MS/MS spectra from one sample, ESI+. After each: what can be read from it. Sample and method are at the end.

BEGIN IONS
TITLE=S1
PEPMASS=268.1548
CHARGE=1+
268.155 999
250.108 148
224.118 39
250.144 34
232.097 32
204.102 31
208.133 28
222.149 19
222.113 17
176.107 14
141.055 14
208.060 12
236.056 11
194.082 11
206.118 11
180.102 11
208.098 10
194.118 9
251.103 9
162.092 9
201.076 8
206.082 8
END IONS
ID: The ion is C14H22NO4+. Retention time: 118 s.

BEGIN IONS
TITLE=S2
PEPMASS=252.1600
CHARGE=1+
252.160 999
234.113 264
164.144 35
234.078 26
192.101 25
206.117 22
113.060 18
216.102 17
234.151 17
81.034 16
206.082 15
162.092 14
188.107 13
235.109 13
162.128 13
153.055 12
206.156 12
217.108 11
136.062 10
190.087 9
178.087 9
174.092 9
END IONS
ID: Tentative composition C14H22NO3+. Retention time: 119 s.

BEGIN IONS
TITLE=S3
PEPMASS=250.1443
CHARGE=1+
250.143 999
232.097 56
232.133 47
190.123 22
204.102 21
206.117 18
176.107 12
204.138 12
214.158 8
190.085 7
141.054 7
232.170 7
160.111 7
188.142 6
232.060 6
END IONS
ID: The ion is C14H20NO3+. Confidence 1.00. Retention time: 119 s.
Fragment ions: m/z 141.054 C7H9O3+; m/z 160.111 C11H14N+; m/z 176.107 C11H14NO+; m/z 190.123 C12H16NO+; m/z 204.102 C12H14NO2+; m/z 204.138 C13H18NO+; m/z 206.117 C12H16NO2+; m/z 232.133 C14H18NO2+; m/z 250.143 C14H20NO3+ precursor

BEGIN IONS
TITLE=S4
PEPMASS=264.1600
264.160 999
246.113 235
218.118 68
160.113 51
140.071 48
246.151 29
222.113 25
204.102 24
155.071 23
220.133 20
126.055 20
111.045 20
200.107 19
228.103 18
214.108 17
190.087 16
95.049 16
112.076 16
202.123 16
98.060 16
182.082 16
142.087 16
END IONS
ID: Tentative composition C15H22NO3+. This scan alone may not settle the call. Retention time: 119 s.

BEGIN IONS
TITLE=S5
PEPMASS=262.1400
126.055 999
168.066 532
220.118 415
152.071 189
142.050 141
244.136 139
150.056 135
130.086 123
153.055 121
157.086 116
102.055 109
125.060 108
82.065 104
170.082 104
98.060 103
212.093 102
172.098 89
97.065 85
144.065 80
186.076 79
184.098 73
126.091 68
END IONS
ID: Small ions: 170.082 C8H12NO3+, 168.066 C8H10NO3+, 157.086 C8H13O3+, 153.055 C8H9O3+, 152.071 C8H10NO2+, 144.065 C6H10NO3+, 142.050 C6H8NO3+, 130.086 C6H12NO2+, 126.055 C6H8NO2+, 125.060 C7H9O2+, 102.055 C4H8NO2+, 98.060 C5H8NO+, 97.065 C6H9O+, 82.065 C5H8N+. Retention time: 119 s.

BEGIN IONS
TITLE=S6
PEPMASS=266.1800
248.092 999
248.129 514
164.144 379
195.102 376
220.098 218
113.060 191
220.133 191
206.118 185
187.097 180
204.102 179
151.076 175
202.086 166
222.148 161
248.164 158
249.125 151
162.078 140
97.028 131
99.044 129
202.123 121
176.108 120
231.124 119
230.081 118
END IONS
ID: No confident match or formula. Retention time: 120 s.

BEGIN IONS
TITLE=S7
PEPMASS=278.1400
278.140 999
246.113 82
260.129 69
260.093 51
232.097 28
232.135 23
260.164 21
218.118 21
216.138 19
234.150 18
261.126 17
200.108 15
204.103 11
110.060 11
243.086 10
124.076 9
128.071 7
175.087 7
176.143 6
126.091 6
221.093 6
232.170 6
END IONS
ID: Tentative composition C15H20NO4+. Confidence 0.79. Retention time: 120 s.
Fragment ions: m/z 110.060 C6H8NO+; m/z 124.076 C7H10NO+; m/z 126.091 C7H12NO+; m/z 128.071 C6H10NO2+; m/z 176.143 C12H18N+; m/z 200.108 C13H14NO+; m/z 216.138 C14H18NO+; m/z 218.118 C13H16NO2+; m/z 232.097 C13H14NO3+; m/z 232.135 C14H18NO2+; m/z 234.150 C14H20NO2+; m/z 246.113 C14H16NO3+; m/z 260.129 C15H18NO3+; m/z 278.140 C15H20NO4+ precursor

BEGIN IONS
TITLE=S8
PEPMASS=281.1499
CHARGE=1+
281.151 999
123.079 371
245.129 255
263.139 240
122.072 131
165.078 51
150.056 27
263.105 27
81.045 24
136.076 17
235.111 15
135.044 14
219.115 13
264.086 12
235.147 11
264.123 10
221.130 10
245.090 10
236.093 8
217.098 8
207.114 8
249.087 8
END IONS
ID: The ion is C14H21N2O4+. Confidence 1.00. Retention time: 121 s.
Fragment ions: m/z 81.045 C4H5N2+; m/z 136.076 C8H10NO+; m/z 150.056 C8H8NO2+; m/z 165.078 C9H11NO2+•; m/z 245.129 C14H17N2O2+; m/z 263.139 C14H19N2O3+; m/z 281.151 C14H21N2O4+ precursor

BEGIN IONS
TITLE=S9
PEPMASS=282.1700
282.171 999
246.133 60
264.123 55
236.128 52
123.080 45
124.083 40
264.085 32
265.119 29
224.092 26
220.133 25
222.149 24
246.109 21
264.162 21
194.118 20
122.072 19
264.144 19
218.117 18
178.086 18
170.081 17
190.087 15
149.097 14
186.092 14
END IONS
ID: C15H24NO4+; most likely C15H23NO4 as [M+H]+. No structure assigned. Confidence 0.87. Retention time: 121 s.
Fragment ions: m/z 123.080 C8H11O+; m/z 149.097 C10H13O+; m/z 170.081 C8H12NO3+; m/z 178.086 C10H12NO2+; m/z 186.092 C12H12NO+; m/z 194.118 C11H16NO2+; m/z 218.117 C13H16NO2+; m/z 220.133 C13H18NO2+; m/z 222.149 C13H20NO2+; m/z 224.092 C11H14NO4+; m/z 236.128 C13H18NO3+; m/z 282.171 C15H24NO4+ precursor

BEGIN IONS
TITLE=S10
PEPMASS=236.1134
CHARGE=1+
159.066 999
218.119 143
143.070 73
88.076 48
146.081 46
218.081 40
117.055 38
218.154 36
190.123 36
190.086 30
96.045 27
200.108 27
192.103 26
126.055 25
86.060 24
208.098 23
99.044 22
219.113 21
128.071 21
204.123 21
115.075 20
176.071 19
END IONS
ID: Likely triacetin, CC(=O)OCC(COC(C)=O)OC(C)=O (C9H14O6, [M+NH4]+). Confidence 0.80. Retention time: 122 s.
Fragment ions: m/z 143.070 C7H11O3+; m/z 159.066 C7H11O4+
Candidates for C9H14O6 [M+NH4]+, with the chance of each: triacetin, CC(=O)OCC(COC(C)=O)OC(C)=O: 0.80; 1,1-diacetyloxypropan-2-yl acetate, CC(=O)OC(C)C(OC(C)=O)OC(C)=O: 0.04; other: 0.16

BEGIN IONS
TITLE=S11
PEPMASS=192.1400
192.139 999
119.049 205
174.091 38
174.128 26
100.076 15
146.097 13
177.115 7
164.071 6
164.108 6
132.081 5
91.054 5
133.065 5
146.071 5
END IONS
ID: Likely DEET, CCN(CC)C(=O)c1cccc(C)c1 (C12H17NO, [M+H]+). Likely class: Benzene and substituted derivatives. Confidence 0.74. Retention time: 124 s.
Fragment ions: m/z 100.076 C5H10NO+; m/z 119.049 C8H7O+; m/z 146.097 C10H12N+; m/z 174.128 C12H16N+; m/z 192.139 C12H18NO+ precursor
Candidates for C12H17NO [M+H]+, with the chance of each: DEET, CCN(CC)C(=O)c1cccc(C)c1: 0.74; N,N-diethyl-4-methylbenzamide, CCN(CC)C(=O)c1ccc(C)cc1: 0.08; other: 0.18

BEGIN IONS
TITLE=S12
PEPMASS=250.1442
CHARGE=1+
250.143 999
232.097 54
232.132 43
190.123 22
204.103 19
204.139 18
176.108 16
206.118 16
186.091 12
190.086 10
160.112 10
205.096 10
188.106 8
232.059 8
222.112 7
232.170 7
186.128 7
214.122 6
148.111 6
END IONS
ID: The ion is C14H20NO3+. This scan alone may not settle the call. Confidence 0.97. Retention time: 125 s.
Fragment ions: m/z 148.111 C10H14N+; m/z 160.112 C11H14N+; m/z 176.108 C11H14NO+; m/z 186.091 C12H12NO+; m/z 186.128 C13H16N+; m/z 190.086 C11H12NO2+; m/z 190.123 C12H16NO+; m/z 204.103 C12H14NO2+; m/z 204.139 C13H18NO+; m/z 206.118 C12H16NO2+; m/z 222.112 C12H16NO3+; m/z 250.143 C14H20NO3+ precursor

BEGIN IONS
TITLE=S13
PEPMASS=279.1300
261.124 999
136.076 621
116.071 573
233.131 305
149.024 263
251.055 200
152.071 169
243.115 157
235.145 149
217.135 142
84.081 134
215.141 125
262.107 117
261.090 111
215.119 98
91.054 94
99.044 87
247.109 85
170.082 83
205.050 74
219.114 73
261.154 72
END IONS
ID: Small ions: 152.071 C8H10NO2+, 136.076 C8H10NO+, 116.071 C5H10NO2+, 99.044 C5H7O2+, 91.054 C7H7+, 84.081 C5H10N+. Possible markers: 136.076 (tyrosine immonium). Retention time: 126 s.

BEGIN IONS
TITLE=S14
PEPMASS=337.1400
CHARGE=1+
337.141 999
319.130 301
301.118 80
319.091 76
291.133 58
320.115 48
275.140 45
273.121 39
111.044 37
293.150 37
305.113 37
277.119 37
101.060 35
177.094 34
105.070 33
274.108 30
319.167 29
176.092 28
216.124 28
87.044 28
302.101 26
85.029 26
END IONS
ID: C16H21N2O6+; most likely C16H20N2O6 as [M+H]+. No structure assigned. Confidence 0.75. Retention time: 127 s.
Fragment ions: m/z 85.029 C4H5O2+; m/z 87.044 C4H7O2+; m/z 101.060 C5H9O2+; m/z 105.070 C8H9+; m/z 111.044 C6H7O2+; m/z 176.092 C7H14NO4+; m/z 216.124 C10H18NO4+; m/z 273.121 C12H19NO6+•; m/z 274.108 C15H16NO4+; m/z 275.140 C15H19N2O3+; m/z 277.119 C14H17N2O4+; m/z 293.150 C15H21N2O4+; m/z 305.113 C15H17N2O5+; m/z 319.130 C16H19N2O5+; m/z 337.141 C16H21N2O6+ precursor

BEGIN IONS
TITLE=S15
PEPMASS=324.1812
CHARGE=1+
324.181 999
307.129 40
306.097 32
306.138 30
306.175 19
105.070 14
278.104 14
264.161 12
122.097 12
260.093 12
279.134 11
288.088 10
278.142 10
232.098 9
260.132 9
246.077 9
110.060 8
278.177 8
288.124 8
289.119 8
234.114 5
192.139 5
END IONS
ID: The ion is C17H26NO5+. Another ion of the same compound would help confirm this. Retention time: 128 s.

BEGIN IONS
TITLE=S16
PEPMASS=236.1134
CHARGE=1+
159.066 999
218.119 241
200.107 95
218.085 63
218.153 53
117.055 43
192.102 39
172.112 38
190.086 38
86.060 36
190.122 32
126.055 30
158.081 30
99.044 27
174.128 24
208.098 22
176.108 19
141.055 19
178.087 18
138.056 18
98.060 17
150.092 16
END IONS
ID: Likely triacetin, CC(=O)OCC(COC(C)=O)OC(C)=O (C9H14O6, [M+NH4]+). Confidence 0.81. Retention time: 128 s.
Fragment ions: m/z 117.055 C5H9O3+; m/z 159.066 C7H11O4+
Candidates for C9H14O6 [M+NH4]+, with the chance of each: triacetin, CC(=O)OCC(COC(C)=O)OC(C)=O: 0.81; 1,1-diacetyloxypropan-2-yl acetate, CC(=O)OC(C)C(OC(C)=O)OC(C)=O: 0.04; other: 0.15

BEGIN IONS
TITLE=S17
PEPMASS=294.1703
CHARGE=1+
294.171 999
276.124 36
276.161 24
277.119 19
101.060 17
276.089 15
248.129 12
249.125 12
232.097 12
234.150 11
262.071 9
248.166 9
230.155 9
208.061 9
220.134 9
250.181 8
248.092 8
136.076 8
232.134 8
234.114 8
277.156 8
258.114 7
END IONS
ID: The ion is C16H24NO4+. This scan alone may not settle the call. Retention time: 129 s.

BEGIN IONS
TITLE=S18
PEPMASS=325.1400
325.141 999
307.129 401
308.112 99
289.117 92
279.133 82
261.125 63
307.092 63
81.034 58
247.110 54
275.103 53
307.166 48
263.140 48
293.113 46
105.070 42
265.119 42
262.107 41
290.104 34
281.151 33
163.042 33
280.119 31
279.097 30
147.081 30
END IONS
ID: C15H21N2O6+; most likely C15H20N2O6 as [M+H]+. No structure assigned. Confidence 0.75. Retention time: 129 s.
Fragment ions: m/z 81.034 C5H5O+; m/z 105.070 C8H9+; m/z 147.081 C10H11O+; m/z 263.140 C14H19N2O3+; m/z 265.119 C13H17N2O4+; m/z 275.103 C14H15N2O4+; m/z 279.097 C13H15N2O5+; m/z 280.119 C14H18NO5+; m/z 293.113 C14H17N2O5+; m/z 307.129 C15H19N2O5+; m/z 325.141 C15H21N2O6+ precursor

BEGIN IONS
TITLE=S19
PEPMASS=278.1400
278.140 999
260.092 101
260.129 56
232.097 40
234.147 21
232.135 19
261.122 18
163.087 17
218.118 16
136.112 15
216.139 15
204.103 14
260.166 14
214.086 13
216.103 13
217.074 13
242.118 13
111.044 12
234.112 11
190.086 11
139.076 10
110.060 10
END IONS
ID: The ion is C15H20NO4+. Confidence 0.96. Retention time: 129 s.
Fragment ions: m/z 110.060 C6H8NO+; m/z 111.044 C6H7O2+; m/z 136.112 C9H14N+; m/z 139.076 C8H11O2+; m/z 190.086 C11H12NO2+; m/z 204.103 C12H14NO2+; m/z 214.086 C13H12NO2+; m/z 216.103 C13H14NO2+; m/z 216.139 C14H18NO+; m/z 217.074 C12H11NO3+•; m/z 218.118 C13H16NO2+; m/z 232.097 C13H14NO3+; m/z 234.112 C13H16NO3+; m/z 242.118 C15H16NO2+; m/z 260.129 C15H18NO3+; m/z 278.140 C15H20NO4+ precursor

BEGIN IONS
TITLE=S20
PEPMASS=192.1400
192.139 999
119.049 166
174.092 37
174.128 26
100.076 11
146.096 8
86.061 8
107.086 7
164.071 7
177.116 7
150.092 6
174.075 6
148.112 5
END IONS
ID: Likely DEET, CCN(CC)C(=O)c1cccc(C)c1 (C12H17NO, [M+H]+). Likely class: Benzene and substituted derivatives. Confidence 0.73. Retention time: 130 s.
Fragment ions: m/z 86.061 C4H8NO+; m/z 100.076 C5H10NO+; m/z 107.086 C8H11+; m/z 119.049 C8H7O+; m/z 146.096 C10H12N+; m/z 174.128 C12H16N+; m/z 192.139 C12H18NO+ precursor
Candidates for C12H17NO [M+H]+, with the chance of each: DEET, CCN(CC)C(=O)c1cccc(C)c1: 0.73; N,N-diethyl-4-methylbenzamide, CCN(CC)C(=O)c1ccc(C)cc1: 0.08; other: 0.19

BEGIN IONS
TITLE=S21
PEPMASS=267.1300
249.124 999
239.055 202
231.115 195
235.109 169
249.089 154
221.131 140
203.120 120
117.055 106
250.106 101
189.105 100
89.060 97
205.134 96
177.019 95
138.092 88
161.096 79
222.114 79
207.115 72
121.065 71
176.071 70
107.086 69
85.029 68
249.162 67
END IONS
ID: Small ions: 117.055 C5H9O3+, 107.086 C8H11+, 89.060 C4H9O2+, 85.029 C4H5O2+. Retention time: 130 s.

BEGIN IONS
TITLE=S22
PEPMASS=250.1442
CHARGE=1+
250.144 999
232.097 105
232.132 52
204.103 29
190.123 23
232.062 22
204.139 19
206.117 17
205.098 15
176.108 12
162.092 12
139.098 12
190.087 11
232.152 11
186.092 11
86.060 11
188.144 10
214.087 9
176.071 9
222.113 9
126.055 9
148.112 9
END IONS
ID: The ion is C14H20NO3+. Retention time: 131 s.

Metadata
Source given for the study: environmental samples
Acquired on: Q Exactive
Preparation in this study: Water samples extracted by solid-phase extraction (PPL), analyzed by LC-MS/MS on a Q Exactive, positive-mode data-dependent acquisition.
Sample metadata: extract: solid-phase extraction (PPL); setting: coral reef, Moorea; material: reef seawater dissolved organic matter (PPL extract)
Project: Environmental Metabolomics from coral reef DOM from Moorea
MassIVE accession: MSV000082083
